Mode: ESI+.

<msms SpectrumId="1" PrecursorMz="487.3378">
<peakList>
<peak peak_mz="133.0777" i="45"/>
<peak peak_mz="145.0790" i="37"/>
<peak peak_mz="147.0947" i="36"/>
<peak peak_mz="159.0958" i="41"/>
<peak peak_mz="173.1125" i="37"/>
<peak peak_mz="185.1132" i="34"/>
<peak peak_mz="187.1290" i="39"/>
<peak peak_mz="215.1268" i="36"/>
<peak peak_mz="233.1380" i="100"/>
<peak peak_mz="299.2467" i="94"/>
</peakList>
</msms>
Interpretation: No confident match or formula. It comes off at 4.7 min.

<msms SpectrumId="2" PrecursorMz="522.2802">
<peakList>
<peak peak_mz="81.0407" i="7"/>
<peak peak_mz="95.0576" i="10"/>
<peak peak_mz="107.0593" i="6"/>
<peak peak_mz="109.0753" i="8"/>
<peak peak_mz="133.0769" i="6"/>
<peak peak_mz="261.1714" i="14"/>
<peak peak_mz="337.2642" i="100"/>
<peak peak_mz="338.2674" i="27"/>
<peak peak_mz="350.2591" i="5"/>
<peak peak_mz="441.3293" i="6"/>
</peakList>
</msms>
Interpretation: Low-mass fragments fit 109.0753 C6H9N2+. Tentative formulas, best first: C30H40N3O3S+ (score 0.20, explains 79%). It comes off at 4.7 min.

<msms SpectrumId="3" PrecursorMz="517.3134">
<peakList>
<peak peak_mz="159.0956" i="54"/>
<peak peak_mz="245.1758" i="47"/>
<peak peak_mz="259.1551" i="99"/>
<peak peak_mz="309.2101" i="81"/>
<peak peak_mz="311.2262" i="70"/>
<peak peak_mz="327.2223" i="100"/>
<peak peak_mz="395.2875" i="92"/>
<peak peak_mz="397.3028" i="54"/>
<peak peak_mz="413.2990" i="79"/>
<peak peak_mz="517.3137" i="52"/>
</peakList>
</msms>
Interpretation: No annotation. It comes off at 4.2 min.

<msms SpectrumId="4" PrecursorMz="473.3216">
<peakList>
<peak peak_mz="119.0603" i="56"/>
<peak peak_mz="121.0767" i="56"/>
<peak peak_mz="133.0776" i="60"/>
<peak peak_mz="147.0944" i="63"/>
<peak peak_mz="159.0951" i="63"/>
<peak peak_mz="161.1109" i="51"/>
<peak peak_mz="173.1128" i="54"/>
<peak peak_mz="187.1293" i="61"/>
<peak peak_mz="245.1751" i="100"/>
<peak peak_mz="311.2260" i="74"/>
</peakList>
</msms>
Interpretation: Low-mass fragments fit 119.0603 C7H7N2+. It comes off at 4.5 min.

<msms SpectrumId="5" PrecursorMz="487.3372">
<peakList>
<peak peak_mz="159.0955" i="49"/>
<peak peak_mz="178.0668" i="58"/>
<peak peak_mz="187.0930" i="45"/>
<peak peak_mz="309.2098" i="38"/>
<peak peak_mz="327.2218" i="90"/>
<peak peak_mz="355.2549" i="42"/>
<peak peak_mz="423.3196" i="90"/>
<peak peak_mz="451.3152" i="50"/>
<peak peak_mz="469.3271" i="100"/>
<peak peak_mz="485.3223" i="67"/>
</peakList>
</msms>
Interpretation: Losses from the precursor: H2O to 469.3271, 2 H2O to 451.3152, CH2O2 + H2O to 423.3196. It comes off at 4.5 min.

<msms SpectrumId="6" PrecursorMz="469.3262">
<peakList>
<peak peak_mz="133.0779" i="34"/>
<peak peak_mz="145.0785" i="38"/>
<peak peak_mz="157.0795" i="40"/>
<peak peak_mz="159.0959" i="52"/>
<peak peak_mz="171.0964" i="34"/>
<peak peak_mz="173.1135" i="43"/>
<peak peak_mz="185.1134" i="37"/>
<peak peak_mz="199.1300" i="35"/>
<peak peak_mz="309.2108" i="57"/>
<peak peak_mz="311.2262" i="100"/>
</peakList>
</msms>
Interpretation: Not annotated. It comes off at 4.5 min.

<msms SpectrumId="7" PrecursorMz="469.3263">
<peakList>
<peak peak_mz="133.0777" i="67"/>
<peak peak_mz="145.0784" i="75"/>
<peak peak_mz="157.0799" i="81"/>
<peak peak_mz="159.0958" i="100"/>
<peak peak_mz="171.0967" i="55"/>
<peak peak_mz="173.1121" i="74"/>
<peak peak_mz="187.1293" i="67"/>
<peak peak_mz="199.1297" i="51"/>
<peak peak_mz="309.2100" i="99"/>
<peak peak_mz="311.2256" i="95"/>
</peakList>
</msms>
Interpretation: Unknown. It comes off at 4.5 min.

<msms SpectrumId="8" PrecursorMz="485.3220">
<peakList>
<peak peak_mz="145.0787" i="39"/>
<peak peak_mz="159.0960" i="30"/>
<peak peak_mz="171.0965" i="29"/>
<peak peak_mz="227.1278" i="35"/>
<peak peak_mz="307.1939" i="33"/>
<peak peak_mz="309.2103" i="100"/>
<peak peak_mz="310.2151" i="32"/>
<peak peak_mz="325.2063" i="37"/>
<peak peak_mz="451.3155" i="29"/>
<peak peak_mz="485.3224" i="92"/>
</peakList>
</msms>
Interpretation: Unknown. It comes off at 4.4 min.

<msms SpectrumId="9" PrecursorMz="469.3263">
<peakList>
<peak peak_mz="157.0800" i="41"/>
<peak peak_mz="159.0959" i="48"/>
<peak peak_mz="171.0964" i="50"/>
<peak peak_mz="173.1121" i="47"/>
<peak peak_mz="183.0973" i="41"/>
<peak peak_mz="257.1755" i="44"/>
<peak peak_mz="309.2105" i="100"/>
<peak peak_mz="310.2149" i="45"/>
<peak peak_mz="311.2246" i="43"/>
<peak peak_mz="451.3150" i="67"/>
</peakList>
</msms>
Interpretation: Losses from the precursor: H2O to 451.3150. It comes off at 4.3 min.

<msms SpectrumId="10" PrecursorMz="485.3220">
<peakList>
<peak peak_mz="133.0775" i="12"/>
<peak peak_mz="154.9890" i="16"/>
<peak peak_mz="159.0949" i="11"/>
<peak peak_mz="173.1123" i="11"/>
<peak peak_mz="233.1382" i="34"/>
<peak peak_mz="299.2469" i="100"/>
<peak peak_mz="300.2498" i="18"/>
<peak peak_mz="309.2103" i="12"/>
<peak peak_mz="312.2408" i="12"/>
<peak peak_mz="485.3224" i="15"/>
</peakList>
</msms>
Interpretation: No annotation. It comes off at 4.7 min.

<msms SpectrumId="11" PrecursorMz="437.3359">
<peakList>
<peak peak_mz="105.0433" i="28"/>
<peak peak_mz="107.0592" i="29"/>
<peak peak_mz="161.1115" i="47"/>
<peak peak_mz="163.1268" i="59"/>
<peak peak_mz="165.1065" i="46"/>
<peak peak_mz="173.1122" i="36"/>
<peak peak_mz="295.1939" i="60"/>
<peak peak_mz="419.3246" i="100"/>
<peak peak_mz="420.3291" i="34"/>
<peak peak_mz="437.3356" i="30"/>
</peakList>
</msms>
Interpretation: Losses from the precursor: H2O to 419.3246. It comes off at 4.6 min.

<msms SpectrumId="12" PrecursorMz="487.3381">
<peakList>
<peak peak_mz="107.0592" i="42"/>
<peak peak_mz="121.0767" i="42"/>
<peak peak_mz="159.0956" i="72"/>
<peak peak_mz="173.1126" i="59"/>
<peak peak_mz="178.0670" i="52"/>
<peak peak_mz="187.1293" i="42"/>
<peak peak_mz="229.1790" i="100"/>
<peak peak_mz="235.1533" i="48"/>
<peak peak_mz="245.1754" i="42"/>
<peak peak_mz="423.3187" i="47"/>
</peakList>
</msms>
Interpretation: Not annotated. It comes off at 4.5 min.

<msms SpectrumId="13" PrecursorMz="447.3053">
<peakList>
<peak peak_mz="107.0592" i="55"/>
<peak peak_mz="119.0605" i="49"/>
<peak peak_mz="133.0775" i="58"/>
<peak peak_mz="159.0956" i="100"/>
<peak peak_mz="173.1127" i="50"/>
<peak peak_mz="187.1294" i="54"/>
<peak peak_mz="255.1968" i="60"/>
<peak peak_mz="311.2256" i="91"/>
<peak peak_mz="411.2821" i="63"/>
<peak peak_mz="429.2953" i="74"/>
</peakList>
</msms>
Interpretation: Losses from the precursor: H2O to 429.2953, 2 H2O to 411.2821. Low-mass fragments fit 119.0605 C7H7N2+. It comes off at 4.1 min.

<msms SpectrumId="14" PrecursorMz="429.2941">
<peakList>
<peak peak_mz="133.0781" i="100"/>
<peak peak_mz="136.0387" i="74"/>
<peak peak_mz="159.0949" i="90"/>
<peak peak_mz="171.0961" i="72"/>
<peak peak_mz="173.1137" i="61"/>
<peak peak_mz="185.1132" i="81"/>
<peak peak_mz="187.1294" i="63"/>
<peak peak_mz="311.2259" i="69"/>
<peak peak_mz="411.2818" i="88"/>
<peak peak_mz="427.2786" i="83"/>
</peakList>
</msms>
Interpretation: Losses from the precursor: H2O to 411.2818. It comes off at 4.2 min.

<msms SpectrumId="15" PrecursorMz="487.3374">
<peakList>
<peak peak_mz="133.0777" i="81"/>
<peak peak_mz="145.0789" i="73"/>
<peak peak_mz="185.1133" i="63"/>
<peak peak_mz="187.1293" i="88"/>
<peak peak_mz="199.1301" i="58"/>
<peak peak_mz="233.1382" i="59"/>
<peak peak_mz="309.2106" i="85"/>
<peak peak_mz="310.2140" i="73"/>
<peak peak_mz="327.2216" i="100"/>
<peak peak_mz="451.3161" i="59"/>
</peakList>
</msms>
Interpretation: Losses from the precursor: 2 H2O to 451.3161. It comes off at 4.6 min.

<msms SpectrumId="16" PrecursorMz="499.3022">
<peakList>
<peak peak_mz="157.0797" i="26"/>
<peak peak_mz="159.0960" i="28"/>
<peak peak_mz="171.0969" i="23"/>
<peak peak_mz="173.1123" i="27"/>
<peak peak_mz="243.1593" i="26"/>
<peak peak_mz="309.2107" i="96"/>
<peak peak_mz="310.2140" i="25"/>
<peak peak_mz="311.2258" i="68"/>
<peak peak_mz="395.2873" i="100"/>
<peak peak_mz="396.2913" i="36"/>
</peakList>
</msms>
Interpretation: Not annotated. It comes off at 4.2 min.

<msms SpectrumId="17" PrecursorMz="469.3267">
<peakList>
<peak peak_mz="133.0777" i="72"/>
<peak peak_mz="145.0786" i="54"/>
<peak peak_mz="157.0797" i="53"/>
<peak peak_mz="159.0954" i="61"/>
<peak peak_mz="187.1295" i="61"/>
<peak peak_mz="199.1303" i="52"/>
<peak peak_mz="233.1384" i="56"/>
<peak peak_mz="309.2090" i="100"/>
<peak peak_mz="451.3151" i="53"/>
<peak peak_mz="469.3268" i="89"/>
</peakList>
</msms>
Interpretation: Losses from the precursor: H2O to 451.3151. It comes off at 4.6 min.

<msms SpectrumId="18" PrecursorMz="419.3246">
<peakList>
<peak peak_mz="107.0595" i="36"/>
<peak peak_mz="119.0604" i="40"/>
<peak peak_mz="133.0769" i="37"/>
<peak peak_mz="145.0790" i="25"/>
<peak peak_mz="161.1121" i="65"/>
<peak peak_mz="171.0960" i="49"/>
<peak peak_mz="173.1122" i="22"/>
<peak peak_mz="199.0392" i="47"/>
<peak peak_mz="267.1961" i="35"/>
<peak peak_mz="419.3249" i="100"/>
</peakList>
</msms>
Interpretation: Low-mass fragments fit 119.0604 C7H7N2+. It comes off at 4.6 min.

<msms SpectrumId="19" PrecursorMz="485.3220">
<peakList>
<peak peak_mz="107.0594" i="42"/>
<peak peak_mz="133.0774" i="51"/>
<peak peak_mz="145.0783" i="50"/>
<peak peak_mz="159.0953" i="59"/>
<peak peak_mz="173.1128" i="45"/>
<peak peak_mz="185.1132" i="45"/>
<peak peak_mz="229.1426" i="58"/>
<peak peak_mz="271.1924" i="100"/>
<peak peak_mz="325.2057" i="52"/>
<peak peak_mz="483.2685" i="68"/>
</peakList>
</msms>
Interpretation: Unassigned. It comes off at 4.3 min.

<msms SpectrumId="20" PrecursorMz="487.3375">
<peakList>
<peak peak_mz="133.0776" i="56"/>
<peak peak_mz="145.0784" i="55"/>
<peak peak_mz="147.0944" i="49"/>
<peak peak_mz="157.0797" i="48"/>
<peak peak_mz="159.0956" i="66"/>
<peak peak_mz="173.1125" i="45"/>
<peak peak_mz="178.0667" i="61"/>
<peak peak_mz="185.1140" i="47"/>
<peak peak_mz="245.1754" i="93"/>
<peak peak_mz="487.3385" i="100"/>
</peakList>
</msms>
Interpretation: No confident match or formula. It comes off at 4.4 min.

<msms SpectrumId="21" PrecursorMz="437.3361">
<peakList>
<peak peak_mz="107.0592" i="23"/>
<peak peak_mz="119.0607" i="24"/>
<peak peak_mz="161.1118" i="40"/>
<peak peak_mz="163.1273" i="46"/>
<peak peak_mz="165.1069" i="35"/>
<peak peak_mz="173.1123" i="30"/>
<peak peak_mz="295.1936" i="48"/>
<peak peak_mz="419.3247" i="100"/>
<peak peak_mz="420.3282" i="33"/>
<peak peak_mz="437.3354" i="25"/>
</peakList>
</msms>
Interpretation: Losses from the precursor: H2O to 419.3247. Low-mass fragments fit 119.0607 C7H7N2+. It comes off at 4.6 min.

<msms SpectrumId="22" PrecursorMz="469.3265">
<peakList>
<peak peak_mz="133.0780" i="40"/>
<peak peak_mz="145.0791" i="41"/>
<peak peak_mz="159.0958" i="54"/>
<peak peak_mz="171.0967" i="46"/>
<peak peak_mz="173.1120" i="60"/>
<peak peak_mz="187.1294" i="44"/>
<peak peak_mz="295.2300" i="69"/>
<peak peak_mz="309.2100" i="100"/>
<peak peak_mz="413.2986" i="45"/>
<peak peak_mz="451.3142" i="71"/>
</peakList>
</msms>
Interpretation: Losses from the precursor: H2O to 451.3142. It comes off at 4.4 min.

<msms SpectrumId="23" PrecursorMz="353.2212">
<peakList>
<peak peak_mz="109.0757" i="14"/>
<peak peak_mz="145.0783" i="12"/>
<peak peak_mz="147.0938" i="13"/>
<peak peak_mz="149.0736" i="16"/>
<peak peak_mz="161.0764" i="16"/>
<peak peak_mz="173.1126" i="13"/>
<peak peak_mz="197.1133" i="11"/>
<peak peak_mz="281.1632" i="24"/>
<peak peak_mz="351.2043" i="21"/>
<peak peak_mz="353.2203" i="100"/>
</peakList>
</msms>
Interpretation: Tentative composition C20H30N2NaO2+. A better scan would help confirm this. It comes off at 4.2 min.

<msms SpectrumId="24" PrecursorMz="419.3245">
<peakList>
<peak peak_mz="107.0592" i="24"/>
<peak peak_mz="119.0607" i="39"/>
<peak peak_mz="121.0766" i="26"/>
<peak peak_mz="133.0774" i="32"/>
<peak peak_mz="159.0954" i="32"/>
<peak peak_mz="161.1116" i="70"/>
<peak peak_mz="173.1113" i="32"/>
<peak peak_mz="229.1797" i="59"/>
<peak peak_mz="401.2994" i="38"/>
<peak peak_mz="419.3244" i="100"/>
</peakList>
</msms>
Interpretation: Low-mass fragments fit 119.0607 C7H7N2+. It comes off at 4.5 min.

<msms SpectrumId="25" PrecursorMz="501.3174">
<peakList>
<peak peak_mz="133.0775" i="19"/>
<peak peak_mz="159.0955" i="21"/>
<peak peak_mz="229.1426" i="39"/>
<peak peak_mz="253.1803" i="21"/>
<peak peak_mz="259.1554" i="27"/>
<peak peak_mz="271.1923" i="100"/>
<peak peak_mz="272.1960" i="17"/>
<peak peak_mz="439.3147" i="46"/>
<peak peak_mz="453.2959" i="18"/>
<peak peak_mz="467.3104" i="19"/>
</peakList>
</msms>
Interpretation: No confident match or formula. It comes off at 4.3 min.

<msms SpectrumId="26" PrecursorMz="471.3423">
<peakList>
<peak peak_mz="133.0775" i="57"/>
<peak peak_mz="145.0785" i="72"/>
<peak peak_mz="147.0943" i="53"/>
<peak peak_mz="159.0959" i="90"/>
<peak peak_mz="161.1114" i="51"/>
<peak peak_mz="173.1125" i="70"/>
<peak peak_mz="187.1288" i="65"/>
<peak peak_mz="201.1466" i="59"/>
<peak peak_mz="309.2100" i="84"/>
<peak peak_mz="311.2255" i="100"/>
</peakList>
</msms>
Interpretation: Unassigned. It comes off at 4.4 min.

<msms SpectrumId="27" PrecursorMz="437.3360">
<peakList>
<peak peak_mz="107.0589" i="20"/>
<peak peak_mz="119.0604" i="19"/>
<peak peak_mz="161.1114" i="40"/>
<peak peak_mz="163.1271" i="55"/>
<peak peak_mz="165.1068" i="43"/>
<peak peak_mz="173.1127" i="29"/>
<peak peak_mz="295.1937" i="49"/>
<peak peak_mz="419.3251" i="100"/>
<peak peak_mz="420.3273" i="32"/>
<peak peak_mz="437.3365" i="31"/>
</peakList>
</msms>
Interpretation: Losses from the precursor: H2O to 419.3251. Low-mass fragments fit 119.0604 C7H7N2+. It comes off at 4.5 min.

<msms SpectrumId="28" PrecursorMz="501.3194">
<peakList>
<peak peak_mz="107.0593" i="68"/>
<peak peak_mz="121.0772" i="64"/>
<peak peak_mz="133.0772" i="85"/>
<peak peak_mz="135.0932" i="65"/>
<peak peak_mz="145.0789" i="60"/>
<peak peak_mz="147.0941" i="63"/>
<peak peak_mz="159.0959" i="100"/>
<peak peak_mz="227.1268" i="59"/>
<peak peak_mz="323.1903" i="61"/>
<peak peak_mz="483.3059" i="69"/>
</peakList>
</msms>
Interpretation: Tentative composition C30H45O6+. This spectrum alone may not be enough to confirm it. It comes off at 4.4 min.

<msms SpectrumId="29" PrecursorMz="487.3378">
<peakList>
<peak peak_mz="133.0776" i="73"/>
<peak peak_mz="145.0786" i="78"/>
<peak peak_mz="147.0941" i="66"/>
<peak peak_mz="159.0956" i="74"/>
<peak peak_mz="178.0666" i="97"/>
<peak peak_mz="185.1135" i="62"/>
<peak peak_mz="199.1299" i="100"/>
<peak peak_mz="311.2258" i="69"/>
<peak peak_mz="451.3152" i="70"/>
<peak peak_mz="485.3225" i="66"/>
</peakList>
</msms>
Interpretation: Losses from the precursor: 2 H2O to 451.3152. It comes off at 4.5 min.

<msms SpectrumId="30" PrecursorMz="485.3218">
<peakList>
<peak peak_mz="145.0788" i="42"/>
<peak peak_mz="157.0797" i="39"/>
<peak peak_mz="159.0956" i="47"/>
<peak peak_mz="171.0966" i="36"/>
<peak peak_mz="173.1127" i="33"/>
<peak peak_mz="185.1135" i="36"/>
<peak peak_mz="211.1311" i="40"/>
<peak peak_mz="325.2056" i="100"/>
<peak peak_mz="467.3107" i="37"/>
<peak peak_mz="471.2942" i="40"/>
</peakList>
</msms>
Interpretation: Losses from the precursor: H2O to 467.3107. It comes off at 4.3 min.

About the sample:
Sample origin: Fomitopsis maunceae
Acquired on: impact HD
Study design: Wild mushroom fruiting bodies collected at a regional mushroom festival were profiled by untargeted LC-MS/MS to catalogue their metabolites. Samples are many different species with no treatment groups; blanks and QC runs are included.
Material: mushroom fruiting body tissue
Extract: methanol
Setting: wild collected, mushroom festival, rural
Study: Mount Pisgah Mushrooms 2019 Samples
Keywords: Mushrooms, Mount Pisgah
